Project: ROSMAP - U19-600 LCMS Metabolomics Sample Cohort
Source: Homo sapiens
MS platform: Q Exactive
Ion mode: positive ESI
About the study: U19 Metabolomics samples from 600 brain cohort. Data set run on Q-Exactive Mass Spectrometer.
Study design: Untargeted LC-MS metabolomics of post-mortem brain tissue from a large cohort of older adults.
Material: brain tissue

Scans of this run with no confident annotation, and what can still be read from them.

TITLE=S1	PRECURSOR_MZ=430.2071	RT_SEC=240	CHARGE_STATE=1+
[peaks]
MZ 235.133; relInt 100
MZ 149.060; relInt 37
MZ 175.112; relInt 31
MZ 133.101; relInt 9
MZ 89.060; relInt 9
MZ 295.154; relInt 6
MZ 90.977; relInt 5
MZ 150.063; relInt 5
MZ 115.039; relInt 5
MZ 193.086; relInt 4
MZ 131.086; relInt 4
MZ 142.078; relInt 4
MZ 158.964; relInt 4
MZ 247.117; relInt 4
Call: C20H32NO9+; most likely C20H28O9 as [M+NH4]+. No structure assigned. Class: Benzene and substituted derivatives. A better scan would help confirm this. Confidence 0.92.
Peak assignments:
89.060 = C4H9O2+
115.039 = C5H7O3+
131.086 = C10H11+
133.101 = C10H13+
149.060 = C9H9O2+
175.112 = C12H15O+
193.086 = C11H13O3+
235.133 = C14H19O3+ (C6H13NO6 lost)
295.154 = C16H23O5+ (C4H9NO4 lost)
Structure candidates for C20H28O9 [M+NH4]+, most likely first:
O=C(CCCC(=O)OCCOCCOC(=O)c1ccccc1)OCCOCCO (in silico), p=11%
none of these, p=89%

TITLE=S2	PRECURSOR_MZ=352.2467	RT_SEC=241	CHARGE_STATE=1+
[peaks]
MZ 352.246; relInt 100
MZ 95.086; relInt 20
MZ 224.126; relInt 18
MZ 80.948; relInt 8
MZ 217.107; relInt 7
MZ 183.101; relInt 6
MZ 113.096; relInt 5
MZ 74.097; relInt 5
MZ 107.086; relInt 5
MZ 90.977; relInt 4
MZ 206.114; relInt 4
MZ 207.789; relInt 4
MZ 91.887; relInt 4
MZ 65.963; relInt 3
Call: Tentative composition C18H35NNaO4+. This ion alone may not settle the call. Confidence 0.83.
Peak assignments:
74.097 = C4H12N+
95.086 = C7H11+
107.086 = C8H11+
113.096 = C7H13O+
183.101 = C10H15O3+ (C8H20NNaO lost)
224.126 = C10H19NNaO3+ (C8H16O lost)
352.246 = precursor

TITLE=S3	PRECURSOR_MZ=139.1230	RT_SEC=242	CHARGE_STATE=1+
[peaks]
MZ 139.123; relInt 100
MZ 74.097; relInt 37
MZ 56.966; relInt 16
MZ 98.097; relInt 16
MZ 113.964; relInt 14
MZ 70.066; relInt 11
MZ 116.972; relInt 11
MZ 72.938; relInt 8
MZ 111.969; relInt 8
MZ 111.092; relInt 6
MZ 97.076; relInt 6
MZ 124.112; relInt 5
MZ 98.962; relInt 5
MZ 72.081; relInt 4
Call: Tentative composition C8H15N2+. The call may need more than this one scan. Confidence 0.73.
Peak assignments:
70.066 = C4H8N+ (C4H7N lost)
72.081 = C4H10N+ (C4H5N lost)
74.097 = C4H12N+ (C4H3N lost)
97.076 = C5H9N2+ (C3H6 lost)
98.097 = C6H12N+ (C2H3N lost)
111.092 = C6H11N2+ (C2H4 lost)
139.123 = precursor

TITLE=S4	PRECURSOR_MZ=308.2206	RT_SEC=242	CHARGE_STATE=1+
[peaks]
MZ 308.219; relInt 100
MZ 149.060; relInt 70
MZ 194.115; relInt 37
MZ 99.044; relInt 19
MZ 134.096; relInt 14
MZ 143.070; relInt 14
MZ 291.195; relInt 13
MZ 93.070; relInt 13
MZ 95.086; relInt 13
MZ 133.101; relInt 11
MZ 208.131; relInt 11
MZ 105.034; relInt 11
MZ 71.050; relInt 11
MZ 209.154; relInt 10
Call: Tentative composition C16H31NNaO3+. A better scan would help confirm this. Confidence 0.73.
Peak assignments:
71.050 = C4H7O+
93.070 = C7H9+
95.086 = C7H11+
99.044 = C5H7O2+
105.034 = C7H5O+
133.101 = C10H13+ (C6H18NNaO3 lost)
134.096 = C9H12N+ (C7H19NaO3 lost)
143.070 = C7H11O3+ (C9H20NNa lost)
194.115 = C9H17NNaO2+ (C7H14O lost)
208.131 = C10H19NNaO2+ (C6H12O lost)
209.154 = C13H21O2+ (C3H10NNaO lost)
308.219 = precursor
Structure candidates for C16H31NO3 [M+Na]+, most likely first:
Gly-C14:0, CCCCCCCCCCCCCC(=O)NCC(=O)O, p=14%
none of these, p=86%

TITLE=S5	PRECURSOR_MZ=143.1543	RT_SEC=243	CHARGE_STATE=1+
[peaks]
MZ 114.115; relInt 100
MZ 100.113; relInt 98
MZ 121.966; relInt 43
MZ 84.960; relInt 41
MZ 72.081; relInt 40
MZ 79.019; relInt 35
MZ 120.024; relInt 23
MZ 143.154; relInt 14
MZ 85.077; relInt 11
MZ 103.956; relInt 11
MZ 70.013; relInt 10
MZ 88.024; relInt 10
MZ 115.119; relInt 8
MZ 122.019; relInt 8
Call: C8H19N2+; most likely C8H18N2 as [M+H]+. No structure assigned. Confidence 0.73.
Peak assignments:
72.081 = C4H10N+ (C4H9N lost)
85.077 = C4H9N2+ (C4H10 lost)
100.113 = C6H14N+ (C2H5N lost)
143.154 = precursor

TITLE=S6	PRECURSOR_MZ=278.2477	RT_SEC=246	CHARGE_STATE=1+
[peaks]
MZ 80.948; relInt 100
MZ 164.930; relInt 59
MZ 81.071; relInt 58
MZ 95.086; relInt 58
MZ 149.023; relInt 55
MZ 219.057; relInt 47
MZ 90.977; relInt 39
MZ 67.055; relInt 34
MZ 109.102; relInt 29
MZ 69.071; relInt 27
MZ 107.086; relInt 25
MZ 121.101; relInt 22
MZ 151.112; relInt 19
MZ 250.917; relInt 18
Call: Tentative composition C18H32NO+. A better scan would help confirm this. Some main peaks are unassigned, so the spectrum may be mixed.

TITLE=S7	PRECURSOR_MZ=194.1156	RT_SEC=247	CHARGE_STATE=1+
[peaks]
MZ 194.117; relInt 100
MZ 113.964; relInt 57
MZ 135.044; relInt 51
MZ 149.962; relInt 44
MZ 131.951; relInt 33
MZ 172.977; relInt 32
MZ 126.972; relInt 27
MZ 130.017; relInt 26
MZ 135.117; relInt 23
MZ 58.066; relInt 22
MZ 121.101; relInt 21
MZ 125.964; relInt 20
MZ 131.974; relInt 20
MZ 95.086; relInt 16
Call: Likely inorganic or metal-containing ion. A better scan would help confirm this. Confidence 0.78.

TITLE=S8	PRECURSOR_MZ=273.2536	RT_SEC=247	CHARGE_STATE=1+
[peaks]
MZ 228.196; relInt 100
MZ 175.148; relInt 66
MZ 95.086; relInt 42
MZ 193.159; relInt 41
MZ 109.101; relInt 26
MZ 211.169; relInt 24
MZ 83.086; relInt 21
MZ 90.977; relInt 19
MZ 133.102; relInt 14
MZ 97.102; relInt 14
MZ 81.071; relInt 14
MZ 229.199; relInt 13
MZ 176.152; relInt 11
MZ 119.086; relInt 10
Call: Precursor loses C2H7N to 228.196. Low-mass fragments fit 109.101 C8H13+, 97.102 C7H13+. Candidate ion formulas, none certain: C15H33N2O2+ (46% of fragment height).

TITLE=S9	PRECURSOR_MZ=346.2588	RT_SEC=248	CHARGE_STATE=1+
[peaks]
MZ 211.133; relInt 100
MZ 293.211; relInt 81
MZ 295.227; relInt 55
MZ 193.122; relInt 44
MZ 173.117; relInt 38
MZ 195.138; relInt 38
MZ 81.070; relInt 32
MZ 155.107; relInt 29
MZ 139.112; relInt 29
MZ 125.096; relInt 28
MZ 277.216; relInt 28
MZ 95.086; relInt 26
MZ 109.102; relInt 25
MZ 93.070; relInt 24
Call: C18H36NO5+; most likely C18H32O5 as [M+NH4]+. No structure assigned. Confidence 0.97.
Peak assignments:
81.070 = C6H9+
93.070 = C7H9+
95.086 = C7H11+
109.102 = C8H13+
125.096 = C8H13O+
139.112 = C9H15O+
155.107 = C9H15O2+ (C9H21NO3 lost)
173.117 = C9H17O3+ (C9H19NO2 lost)
293.211 = C18H29O3+ (2 H2O + NH3 lost)

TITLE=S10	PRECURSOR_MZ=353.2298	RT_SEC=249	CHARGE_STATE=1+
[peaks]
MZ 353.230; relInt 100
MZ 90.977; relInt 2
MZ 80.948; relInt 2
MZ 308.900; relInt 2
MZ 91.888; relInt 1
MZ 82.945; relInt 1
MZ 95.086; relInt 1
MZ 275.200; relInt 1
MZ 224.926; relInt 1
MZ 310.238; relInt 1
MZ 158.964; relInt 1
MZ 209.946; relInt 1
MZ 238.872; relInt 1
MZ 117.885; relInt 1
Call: The ion is C18H34NaO5+. This ion alone may not settle the call.

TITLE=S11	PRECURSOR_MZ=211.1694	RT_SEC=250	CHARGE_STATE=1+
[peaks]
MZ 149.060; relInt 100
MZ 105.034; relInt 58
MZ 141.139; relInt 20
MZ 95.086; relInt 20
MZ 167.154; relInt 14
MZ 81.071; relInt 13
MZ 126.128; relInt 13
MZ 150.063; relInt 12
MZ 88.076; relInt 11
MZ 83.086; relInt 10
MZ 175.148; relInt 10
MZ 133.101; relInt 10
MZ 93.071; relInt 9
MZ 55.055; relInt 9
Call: C13H23O2+; most likely C13H22O2 as [M+H]+. No structure assigned. Some main peaks are unassigned, so the spectrum may be mixed.

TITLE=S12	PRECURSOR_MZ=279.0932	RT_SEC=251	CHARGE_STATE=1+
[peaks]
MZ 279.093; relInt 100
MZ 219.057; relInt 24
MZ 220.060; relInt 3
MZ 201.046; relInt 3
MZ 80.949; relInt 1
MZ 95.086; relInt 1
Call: Tentative composition C18H16OP+.

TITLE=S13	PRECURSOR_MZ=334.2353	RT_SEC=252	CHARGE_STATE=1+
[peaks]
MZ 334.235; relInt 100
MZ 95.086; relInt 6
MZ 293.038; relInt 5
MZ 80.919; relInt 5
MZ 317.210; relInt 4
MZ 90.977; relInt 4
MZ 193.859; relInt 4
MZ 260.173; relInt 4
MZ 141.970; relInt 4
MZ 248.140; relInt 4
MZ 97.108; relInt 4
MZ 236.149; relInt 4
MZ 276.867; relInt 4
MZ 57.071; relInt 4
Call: Tentative composition C18H33NNaO3+. A better scan would help confirm this.

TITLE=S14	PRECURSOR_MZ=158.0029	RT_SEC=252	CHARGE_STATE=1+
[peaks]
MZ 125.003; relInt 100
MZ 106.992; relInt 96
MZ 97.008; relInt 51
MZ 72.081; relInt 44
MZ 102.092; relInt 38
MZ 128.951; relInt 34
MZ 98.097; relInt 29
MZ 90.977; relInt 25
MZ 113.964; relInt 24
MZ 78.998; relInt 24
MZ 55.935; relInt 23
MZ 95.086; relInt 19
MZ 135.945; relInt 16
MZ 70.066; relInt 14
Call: No confident match or formula.

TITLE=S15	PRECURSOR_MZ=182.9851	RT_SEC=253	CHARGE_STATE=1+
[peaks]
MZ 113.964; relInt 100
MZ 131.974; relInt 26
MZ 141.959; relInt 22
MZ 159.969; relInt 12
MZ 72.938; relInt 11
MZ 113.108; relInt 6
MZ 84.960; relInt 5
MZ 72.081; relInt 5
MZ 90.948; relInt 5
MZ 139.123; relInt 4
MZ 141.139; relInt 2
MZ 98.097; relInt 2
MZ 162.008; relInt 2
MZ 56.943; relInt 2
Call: Likely inorganic or metal-containing ion. Confidence 0.80.

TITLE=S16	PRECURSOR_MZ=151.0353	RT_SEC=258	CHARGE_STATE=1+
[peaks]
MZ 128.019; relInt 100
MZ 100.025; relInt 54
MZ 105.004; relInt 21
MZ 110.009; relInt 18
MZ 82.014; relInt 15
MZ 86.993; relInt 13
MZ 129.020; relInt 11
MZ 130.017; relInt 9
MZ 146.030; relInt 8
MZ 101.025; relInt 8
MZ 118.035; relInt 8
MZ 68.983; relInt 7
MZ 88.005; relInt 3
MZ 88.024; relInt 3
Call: Likely magnesium adduct ion: MgC5H7N2O2+. Confidence 0.79.

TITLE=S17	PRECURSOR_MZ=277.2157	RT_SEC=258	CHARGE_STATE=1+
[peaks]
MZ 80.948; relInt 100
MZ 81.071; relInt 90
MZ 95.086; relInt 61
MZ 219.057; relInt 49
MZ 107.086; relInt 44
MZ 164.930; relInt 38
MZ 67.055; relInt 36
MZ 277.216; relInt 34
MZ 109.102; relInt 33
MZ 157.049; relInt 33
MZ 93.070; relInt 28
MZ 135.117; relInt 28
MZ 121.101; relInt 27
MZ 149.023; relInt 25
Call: The ion is C18H29O2+. Confidence 1.00.
Peak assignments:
67.055 = C5H7+
81.071 = C6H9+ (C12H20O2 lost)
93.070 = C7H9+ (C11H20O2 lost)
95.086 = C7H11+ (C11H18O2 lost)
107.086 = C8H11+ (C10H18O2 lost)
109.102 = C8H13+ (C10H16O2 lost)
121.101 = C9H13+ (C9H16O2 lost)
135.117 = C10H15+ (C8H14O2 lost)
277.216 = precursor

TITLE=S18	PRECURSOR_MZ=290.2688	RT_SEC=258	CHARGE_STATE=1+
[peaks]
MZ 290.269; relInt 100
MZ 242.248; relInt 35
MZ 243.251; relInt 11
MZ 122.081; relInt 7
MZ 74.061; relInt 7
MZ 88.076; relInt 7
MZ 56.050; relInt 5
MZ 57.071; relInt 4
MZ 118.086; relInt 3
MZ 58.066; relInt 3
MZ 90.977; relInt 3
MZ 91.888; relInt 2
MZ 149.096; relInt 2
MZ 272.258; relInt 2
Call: C16H36NO3+; most likely C16H35NO3 as [M+H]+. No structure assigned. Confidence 0.89.
Peak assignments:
56.050 = C3H6N+
57.071 = C4H9+
58.066 = C3H8N+
74.061 = C3H8NO+
88.076 = C4H10NO+
118.086 = C5H12NO2+ (C11H24O lost)
122.081 = C4H12NO3+ (C12H24 lost)
242.248 = C15H32NO+ (CH4O2 lost)
290.269 = precursor
Structure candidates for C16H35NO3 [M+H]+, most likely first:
N,N-bis(2-hydroxyethyl)dodecan-1-amine oxide, CCCCCCCCCCCC[N+]([O-])(CCO)CCO, p=49%
none of these, p=51%

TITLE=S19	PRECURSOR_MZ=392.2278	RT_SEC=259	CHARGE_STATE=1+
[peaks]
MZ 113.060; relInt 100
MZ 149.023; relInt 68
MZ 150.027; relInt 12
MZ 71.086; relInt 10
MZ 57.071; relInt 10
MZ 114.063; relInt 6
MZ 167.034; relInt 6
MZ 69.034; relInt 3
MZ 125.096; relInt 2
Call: [M+NH4]+ of C18H30O8, probably C=C(C)C(=O)OCCOCCOCCOCCOCCOC(=O)C(=C)C. Confidence 0.71.
Peak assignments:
57.071 = C4H9+
71.086 = C5H11+
113.060 = C6H9O2+
149.023 = C8H5O3+
167.034 = C8H7O4+
Structure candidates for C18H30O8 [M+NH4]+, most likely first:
C=C(C)C(=O)OCCOCCOCCOCCOCCOC(=O)C(=C)C, p=71%
none of these, p=29%

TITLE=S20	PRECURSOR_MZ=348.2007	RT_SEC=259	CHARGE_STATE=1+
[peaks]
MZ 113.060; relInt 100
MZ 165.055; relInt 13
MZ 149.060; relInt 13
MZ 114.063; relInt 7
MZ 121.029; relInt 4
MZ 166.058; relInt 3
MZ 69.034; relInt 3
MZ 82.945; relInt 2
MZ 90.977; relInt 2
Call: [M+NH4]+ of C16H26O7, probably Tetraethylene glycol dimethacrylate, C=C(C)C(=O)OCCOCCOCCOCCOC(=O)C(=C)C. Confidence 0.75.
Peak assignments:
113.060 = C6H9O2+
149.060 = C9H9O2+ (C7H21NO5 lost)
165.055 = C9H9O3+ (C7H21NO4 lost)
Structure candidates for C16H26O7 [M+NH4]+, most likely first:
Tetraethylene glycol dimethacrylate, C=C(C)C(=O)OCCOCCOCCOCCOC(=O)C(=C)C, p=75%
none of these, p=25%

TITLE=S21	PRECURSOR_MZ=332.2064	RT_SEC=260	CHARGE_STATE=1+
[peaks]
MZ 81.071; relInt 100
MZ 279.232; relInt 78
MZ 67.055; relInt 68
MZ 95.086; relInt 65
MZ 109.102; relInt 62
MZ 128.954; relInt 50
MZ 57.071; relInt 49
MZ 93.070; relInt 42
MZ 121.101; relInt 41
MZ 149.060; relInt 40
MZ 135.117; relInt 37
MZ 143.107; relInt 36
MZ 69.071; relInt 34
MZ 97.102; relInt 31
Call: Low-mass fragments fit 143.107 C8H15O2+, 135.117 C10H15+, 121.101 C9H13+, 109.102 C8H13+, 97.102 C7H13+, 95.086 C7H11+, 93.070 C7H9+, 81.071 C6H9+.

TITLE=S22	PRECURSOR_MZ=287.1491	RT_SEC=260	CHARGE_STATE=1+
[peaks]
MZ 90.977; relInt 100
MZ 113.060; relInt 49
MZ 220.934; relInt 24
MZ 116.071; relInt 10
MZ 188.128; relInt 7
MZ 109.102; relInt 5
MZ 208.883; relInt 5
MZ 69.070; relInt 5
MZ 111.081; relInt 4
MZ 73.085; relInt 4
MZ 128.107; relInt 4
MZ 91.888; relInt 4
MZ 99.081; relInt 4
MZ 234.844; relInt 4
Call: Tentative composition C14H23O6+. A better scan would help confirm this. Some main peaks are unassigned, so the spectrum may be mixed.

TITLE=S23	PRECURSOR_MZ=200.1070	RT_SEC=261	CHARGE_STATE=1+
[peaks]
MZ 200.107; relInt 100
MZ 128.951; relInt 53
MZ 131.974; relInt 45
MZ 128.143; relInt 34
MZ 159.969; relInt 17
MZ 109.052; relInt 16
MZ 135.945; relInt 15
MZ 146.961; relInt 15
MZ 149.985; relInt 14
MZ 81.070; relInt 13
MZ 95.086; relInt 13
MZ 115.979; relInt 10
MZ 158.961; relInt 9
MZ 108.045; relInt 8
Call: Tentative composition C13H14NO+. The call may need more than this one scan. Some main peaks are unassigned, so the spectrum may be mixed.

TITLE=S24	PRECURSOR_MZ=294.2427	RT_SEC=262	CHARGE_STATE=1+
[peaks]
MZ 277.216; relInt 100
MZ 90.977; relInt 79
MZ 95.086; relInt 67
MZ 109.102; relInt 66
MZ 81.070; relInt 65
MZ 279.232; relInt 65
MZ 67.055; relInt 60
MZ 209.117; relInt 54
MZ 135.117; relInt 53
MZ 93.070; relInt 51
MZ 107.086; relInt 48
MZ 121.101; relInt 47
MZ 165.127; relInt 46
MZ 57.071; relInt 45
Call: The ion is C18H32NO2+. Confidence 1.00.
Peak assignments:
57.071 = C4H9+
67.055 = C5H7+
81.070 = C6H9+
93.070 = C7H9+
95.086 = C7H11+ (C11H21NO2 lost)
107.086 = C8H11+ (C10H21NO2 lost)
109.102 = C8H13+ (C10H19NO2 lost)
121.101 = C9H13+ (C9H19NO2 lost)
135.117 = C10H15+ (C8H17NO2 lost)
165.127 = C11H17O+ (C7H15NO lost)

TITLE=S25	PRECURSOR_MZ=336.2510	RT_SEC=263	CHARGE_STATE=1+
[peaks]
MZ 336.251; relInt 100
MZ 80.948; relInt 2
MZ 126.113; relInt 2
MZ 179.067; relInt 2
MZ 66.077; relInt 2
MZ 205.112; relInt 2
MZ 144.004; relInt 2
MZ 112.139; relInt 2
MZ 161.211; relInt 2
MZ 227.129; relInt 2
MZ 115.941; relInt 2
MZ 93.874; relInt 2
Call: The ion is C18H35NNaO3+. A better scan would help confirm this.

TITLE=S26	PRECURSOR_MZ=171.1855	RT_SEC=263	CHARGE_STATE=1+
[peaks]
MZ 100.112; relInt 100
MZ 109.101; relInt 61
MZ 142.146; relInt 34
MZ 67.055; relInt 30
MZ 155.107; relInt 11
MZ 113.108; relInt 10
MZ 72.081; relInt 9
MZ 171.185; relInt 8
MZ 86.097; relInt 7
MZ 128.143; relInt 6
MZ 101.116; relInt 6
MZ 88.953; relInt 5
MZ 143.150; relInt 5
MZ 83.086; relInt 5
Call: C10H23N2+; most likely C10H22N2 as [M+H]+. No structure assigned. Confidence 0.84.
Peak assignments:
67.055 = C5H7+ (C5H16N2 lost)
72.081 = C4H10N+ (C6H13N lost)
83.086 = C6H11+ (C4H12N2 lost)
86.097 = C5H12N+ (C5H11N lost)
100.112 = C6H14N+ (C4H9N lost)
113.108 = C6H13N2+ (C4H10 lost)
128.143 = C8H18N+ (C2H5N lost)
171.185 = precursor

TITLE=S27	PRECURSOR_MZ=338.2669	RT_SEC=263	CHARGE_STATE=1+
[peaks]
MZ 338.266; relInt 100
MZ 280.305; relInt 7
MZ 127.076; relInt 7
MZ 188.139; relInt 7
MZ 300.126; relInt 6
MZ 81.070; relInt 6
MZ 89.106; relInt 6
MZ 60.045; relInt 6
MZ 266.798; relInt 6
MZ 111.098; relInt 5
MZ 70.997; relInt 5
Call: The ion is C18H37NNaO3+. This ion alone may not settle the call.

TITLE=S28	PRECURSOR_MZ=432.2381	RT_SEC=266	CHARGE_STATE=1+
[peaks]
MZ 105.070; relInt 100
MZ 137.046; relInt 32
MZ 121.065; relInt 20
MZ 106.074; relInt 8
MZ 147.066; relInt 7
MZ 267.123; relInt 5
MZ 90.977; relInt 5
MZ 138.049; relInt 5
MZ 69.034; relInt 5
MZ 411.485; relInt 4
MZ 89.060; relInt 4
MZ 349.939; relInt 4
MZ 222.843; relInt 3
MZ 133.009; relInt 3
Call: C24H34NO6+; most likely C24H30O6 as [M+NH4]+. No structure assigned. A better scan would help confirm this. Confidence 0.92.
Peak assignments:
69.034 = C4H5O+
105.070 = C8H9+
121.065 = C8H9O+
147.066 = C6H11O4+
267.123 = C14H19O5+ (C10H15NO lost)

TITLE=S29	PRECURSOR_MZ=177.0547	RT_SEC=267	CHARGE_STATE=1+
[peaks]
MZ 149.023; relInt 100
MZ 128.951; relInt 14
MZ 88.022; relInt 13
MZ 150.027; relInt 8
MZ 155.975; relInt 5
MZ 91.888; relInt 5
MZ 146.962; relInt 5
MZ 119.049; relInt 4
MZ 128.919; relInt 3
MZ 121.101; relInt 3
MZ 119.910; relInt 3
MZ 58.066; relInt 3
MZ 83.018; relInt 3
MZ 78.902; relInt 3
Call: Tentatively Monoethyl phthalate, CCOC(=O)c1ccccc1C(=O)O (C10H10O4, [M+H-H2O]+). A better scan would help confirm this. Confidence 0.52.
Peak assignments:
119.049 = C8H7O+ (C2H2O2 lost)
149.023 = C8H5O3+ (C2H4 lost)
Structure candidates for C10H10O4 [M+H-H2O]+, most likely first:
Monoethyl phthalate, CCOC(=O)c1ccccc1C(=O)O, p=52%
none of these, p=48%
